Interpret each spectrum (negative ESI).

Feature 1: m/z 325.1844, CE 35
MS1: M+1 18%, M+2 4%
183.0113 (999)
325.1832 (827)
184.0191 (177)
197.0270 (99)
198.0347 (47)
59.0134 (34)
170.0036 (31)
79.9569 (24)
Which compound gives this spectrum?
Tentatively 4-dodecan-6-ylbenzenesulfonic acid, CCCCCCC(CCCCC)c1ccc(S(=O)(=O)O)cc1 or a related isomer (C18H30O3S, [M-H]-). RT = 2.0 min.
Chance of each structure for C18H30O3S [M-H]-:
0.30 4-dodecan-3-ylbenzenesulfonic acid, CCCCCCCCCC(CC)c1ccc(S(=O)(=O)O)cc1
0.09 4-dodecan-2-ylbenzenesulfonic acid, CCCCCCCCCCC(C)c1ccc(S(=O)(=O)O)cc1
0.03 4-dodecan-6-ylbenzenesulfonic acid, CCCCCCC(CCCCC)c1ccc(S(=O)(=O)O)cc1
0.03 4-(4,6,8-trimethylnonan-3-yl)benzenesulfonic acid, CCC(c1ccc(S(=O)(=O)O)cc1)C(C)CC(C)CC(C)C
0.55 none of these
Annotated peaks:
325.1832 C18H29O3S- (precursor)
197.0270 C9H9O3S-
184.0191 C8H8O3S-•
183.0113 C8H7O3S-

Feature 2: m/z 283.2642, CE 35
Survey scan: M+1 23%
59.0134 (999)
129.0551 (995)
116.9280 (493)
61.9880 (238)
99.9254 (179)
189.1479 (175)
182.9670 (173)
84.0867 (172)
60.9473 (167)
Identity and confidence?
Best ion formula, uncertain: C18H35O2-. Much of the strong signal is not assigned to this ion. RT = 2.0 min

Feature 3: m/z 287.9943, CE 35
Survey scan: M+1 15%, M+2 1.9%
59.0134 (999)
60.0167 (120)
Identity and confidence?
Small ions: 59.0134 C2H3O2-. Ranked ion formulas (unconfirmed): C8H8N3O5P2-, score 0.17. RT = 2.0 min

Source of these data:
Sample origin: Homo sapiens
MS platform: Thermo Orbitrap Fusion Lumos Tribrid
Sample metadata: material: bone marrow serum; method: HILIC negative; treatment: CD19 CAR T cell therapy; clinical group: leukemia, long-term responder to CD19 CAR T therapy; time: day 28 after CAR T infusion; sample source: Bone marrow serum
Title: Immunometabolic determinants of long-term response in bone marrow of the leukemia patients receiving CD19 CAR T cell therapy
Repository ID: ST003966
